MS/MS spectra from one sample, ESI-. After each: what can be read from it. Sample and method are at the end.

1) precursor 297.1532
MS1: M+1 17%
297.153 = 100 (precursor); 183.012 = 7 (C8H7O3S-); 184.020 = 2 (C8H8O3S-•); 179.059 = 1; 180.068 = 1
Best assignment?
Best ion formula, uncertain: C16H25O3S-. This scan alone may not settle the call. RT = 1.6 min Energy setting: 30.
Chance of each structure for C16H26O3S [M-H]-: 4-decylbenzenesulfonic acid, CCCCCCCCCCc1ccc(S(=O)(=O)O)cc1 (0.17) | 4-decan-3-ylbenzenesulfonic acid, CCCCCCCC(CC)c1ccc(S(=O)(=O)O)cc1 (0.04) | 4-(7-methylnonan-3-yl)benzenesulfonic acid, CCC(C)CCCC(CC)c1ccc(S(=O)(=O)O)cc1 (0.03) | something else (0.76)

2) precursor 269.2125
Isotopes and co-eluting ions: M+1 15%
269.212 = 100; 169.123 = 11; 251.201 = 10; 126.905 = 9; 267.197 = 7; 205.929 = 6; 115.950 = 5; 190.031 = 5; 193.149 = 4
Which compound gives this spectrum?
The ion is C16H29O3-. RT = 1.6 min Energy setting: 30.

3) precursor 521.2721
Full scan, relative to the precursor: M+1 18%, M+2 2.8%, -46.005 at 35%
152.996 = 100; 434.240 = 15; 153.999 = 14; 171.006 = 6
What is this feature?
The ion is C24H43NO9P-. Likely class: Glycerophospholipids. What was isolated is the M+1 isotope of that ion. RT = 1.6 min Energy setting: 30.

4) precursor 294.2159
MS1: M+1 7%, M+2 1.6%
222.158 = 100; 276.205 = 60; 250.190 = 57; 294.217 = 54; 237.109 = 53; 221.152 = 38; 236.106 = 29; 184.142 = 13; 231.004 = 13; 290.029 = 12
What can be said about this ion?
The ion is C18H29O3-. What was isolated is the M+1 isotope of that ion. RT = 1.6 min Energy setting: 30.

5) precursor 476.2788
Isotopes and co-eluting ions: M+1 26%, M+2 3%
476.278 = 100 (precursor); 152.996 = 29 (C3H6O5P-); 171.006 = 24 (C3H8O6P-); 279.224 = 10; 402.242 = 10 (C20H37NO5P- (loss of C3H6O2)); 78.959 = 7 (O3P-); 278.221 = 6; 277.218 = 5 (C18H29O2-)
Identity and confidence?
Best ion formula, uncertain: C23H43NO7P-. Likely class: Glycerophospholipids. RT = 1.6 min Energy setting: 30.

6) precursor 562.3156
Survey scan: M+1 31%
277.217 = 100 (C18H29O2-); 502.294 = 7 (C25H45NO7P- (loss of C2H4O2))
What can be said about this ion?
Likely formula C26H48NO7P ([M+HCOO]-, ion C27H49NO9P-). RT = 1.6 min Energy setting: 30.

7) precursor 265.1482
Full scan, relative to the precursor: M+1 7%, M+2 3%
265.148 = 100 (precursor); 96.960 = 86 (HO4S-); 148.832 = 28; 148.845 = 12; 148.819 = 11; 148.864 = 7; 238.028 = 6; 122.012 = 5; 184.217 = 5; 123.910 = 5
What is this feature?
Tentatively Dodecyl sulfate, CCCCCCCCCCCCOS(=O)(=O)O or a related isomer (C12H26O4S, [M-H]-). RT = 1.7 min Energy setting: 30.
Chance of each structure for C12H26O4S [M-H]-: Dodecyl sulfate, CCCCCCCCCCCCOS(=O)(=O)O (0.35) | something else (0.65)

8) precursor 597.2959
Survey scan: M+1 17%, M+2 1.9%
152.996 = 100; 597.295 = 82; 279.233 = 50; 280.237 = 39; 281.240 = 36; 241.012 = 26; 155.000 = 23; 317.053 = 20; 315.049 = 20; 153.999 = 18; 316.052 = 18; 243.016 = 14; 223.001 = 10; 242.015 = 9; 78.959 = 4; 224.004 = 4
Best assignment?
Best ion formula, uncertain: C27H48O12P-. Likely class: Glycerophospholipids. What was isolated is the M+2 isotope of that ion. RT = 1.6 min Energy setting: 30.

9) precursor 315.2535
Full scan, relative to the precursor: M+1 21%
315.254 = 100 (precursor); 297.244 = 14 (C18H33O3- (loss of H2O)); 313.239 = 10; 203.118 = 4; 202.117 = 2; 201.113 = 2 (C10H17O4-); 279.233 = 2 (C18H31O2- (loss of 2 H2O)); 295.228 = 1; 171.102 = 1 (C9H15O3-); 184.142 = 1; 171.139 = 1 (C10H19O2-); 185.145 = 1; 143.107 = 1 (C8H15O2-); 127.113 = 1 (C8H15O-); 183.139 = 1 (C11H19O2-); 199.134 = 1 (C11H19O3-); 229.143 = 1; 269.211 = 1 (C16H29O3- (loss of C2H6O)); 113.097 = 1 (C7H13O-); 172.106 = 1
Best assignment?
Likely 9,10-Dihydroxystearic acid, CCCCCCCCC(O)C(O)CCCCCCCC(=O)O or a close isomer (C18H36O4, [M-H]-). RT = 1.6 min Energy setting: 30.
Chance of each structure for C18H36O4 [M-H]-: 9,10-Dihydroxystearic acid, CCCCCCCCC(O)C(O)CCCCCCCC(=O)O (0.79) | 10,11-dihydroxy stearic acid, CCCCCCCC(O)C(O)CCCCCCCCC(=O)O (0.03) | something else (0.18)

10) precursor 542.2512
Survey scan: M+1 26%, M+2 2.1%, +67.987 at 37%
277.217 = 100 (C18H29O2-); 152.996 = 28; 542.250 = 5 (precursor); 474.263 = 5
What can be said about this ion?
Probably LPE 18:3, C23H42NO7P, as [M-H+HCOONa]-. Another ion of the same compound would help confirm this. RT = 1.6 min Energy setting: 30.

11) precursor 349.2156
313.239 = 100 (C18H33O4- (loss of HCl)); 201.113 = 17 (C10H17O4-); 295.228 = 10 (C18H31O3- (loss of H3ClO)); 185.106 = 7; 232.259 = 6; 203.010 = 6; 236.939 = 6
Identity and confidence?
Tentatively the lipid FA 18:1;O2 (C18H34O4, [M+Cl]-). RT = 1.7 min Energy setting: 30.

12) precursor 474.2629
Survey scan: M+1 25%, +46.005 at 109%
277.218 = 100 (C18H29O2-)
What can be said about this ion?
Probably LPE 18:3, C23H42NO7P, as [M-H]-. RT = 1.6 min Energy setting: 30.

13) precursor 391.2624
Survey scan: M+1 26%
78.959 = 100 (O3P-); 391.266 = 24 (precursor); 96.969 = 12 (H2O4P-); 323.169 = 6; 150.056 = 4; 186.939 = 4; 264.063 = 4; 171.893 = 4
Best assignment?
Best ion formula, uncertain: C20H40O5P-. This scan alone may not settle the call. RT = 1.6 min Energy setting: 30.
Chance of each structure for C20H41O5P [M-H]-: 2-[(Z)-octadec-9-enoxy]ethyl dihydrogen phosphate, CCCCCCCCC=CCCCCCCCCOCCOP(=O)(O)O (0.10) | (5-pentadecyloxolan-2-yl)methyl dihydrogen phosphate, CCCCCCCCCCCCCCCC1CCC(COP(=O)(O)O)O1 (0.05) | [(Z)-1-ethoxyoctadec-9-enyl] dihydrogen phosphate, CCCCCCCCC=CCCCCCCCC(OCC)OP(=O)(O)O (0.03) | something else (0.82)

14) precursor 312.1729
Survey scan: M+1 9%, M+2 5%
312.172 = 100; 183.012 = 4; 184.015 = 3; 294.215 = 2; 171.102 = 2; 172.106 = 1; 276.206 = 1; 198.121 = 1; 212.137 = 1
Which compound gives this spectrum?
Best ion formula, uncertain: C17H27O3S-. What was isolated is the M+1 isotope of that ion. RT = 1.6 min Energy setting: 30.

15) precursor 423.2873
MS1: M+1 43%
311.169 = 100; 145.062 = 92 (C5H9N2O3-); 127.051 = 91 (C5H7N2O2-); 423.287 = 85 (precursor); 307.190 = 27 (C18H27O4-); 343.277 = 25 (C22H35N2O- (loss of CH4O4)); 329.234 = 18 (C18H33O5- (loss of C5H6N2)); 311.224 = 15 (C18H31O4-); 405.269 = 11; 361.288 = 8 (C22H37N2O2- (loss of CH2O3)); 128.035 = 8 (C5H6NO3-); 253.182 = 7 (C15H25O3-); 125.098 = 7 (C8H13O-); 209.119 = 6 (C12H17O3-); 342.861 = 6; 109.922 = 6; 238.756 = 6; 121.019 = 6; 83.042 = 5; 244.225 = 5; 120.955 = 5; 309.072 = 5; 284.177 = 5
Best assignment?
Likely formula C23H40N2O5 ([M-H]-, ion C23H39N2O5-). Likely class: Carboxylic acids and derivatives. RT = 1.7 min Energy setting: 30.

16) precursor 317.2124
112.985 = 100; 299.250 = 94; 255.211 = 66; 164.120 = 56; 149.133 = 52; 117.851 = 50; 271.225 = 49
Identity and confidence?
The ion is C20H29O3-. RT = 1.7 min Energy setting: 30.

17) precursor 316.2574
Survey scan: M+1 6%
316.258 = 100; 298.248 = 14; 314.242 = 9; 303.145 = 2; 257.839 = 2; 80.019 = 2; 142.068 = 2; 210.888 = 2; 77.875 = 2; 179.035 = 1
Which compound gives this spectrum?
The ion is C18H35O4-. What was isolated is the M+1 isotope of that ion. RT = 1.6 min Energy setting: 30.

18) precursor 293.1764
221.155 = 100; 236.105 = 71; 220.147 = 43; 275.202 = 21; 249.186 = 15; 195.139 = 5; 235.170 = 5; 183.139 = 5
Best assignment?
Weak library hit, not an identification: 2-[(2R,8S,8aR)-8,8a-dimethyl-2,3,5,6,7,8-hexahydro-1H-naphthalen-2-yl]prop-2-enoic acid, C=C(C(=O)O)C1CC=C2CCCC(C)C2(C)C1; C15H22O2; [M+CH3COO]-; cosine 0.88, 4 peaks. Formula candidates: C17H25O4-, score 0.92. Under C17H25O4-: fragment formulas: 249.186 C16H25O2-, 235.170 C15H23O2-, 221.155 C14H21O2-, 195.139 C12H19O2-, 183.139 C11H19O2-. The spectrum may be mixed. RT = 1.7 min Energy setting: 30.

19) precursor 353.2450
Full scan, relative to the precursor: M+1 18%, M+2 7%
145.062 = 100 (C5H9N2O3-); 127.051 = 94 (C5H7N2O2-); 291.245 = 52 (C18H31N2O- (loss of CH2O3)); 353.245 = 29 (precursor); 128.035 = 13 (C5H6NO3-); 109.041 = 12 (C5H5N2O-); 335.235 = 11 (C19H31N2O3- (loss of H2O)); 101.072 = 10 (C4H9N2O-); 224.202 = 9 (C14H26NO-); 171.102 = 8 (C9H15O3-); 93.921 = 5; 275.208 = 5
Which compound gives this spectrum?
Tentatively the lipid FA 14:1 amide of glutamine (C19H34N2O4, [M-H]-). RT = 1.6 min Energy setting: 30.

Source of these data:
Source: Helicoverpa armigera
Mass spectrometer: Thermo Fusion Tribrid Orbitrap
Preparation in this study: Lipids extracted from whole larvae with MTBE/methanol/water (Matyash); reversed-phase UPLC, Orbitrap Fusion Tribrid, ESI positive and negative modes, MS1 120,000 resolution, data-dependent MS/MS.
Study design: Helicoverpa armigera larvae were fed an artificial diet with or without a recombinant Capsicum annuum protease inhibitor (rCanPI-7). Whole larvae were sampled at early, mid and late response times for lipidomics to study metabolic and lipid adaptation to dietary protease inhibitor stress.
Treatment: artificial diet (control)
Medium: artificial diet
Time: mid response (12-24 h)
Material: whole larvae
Method: negative mode
Data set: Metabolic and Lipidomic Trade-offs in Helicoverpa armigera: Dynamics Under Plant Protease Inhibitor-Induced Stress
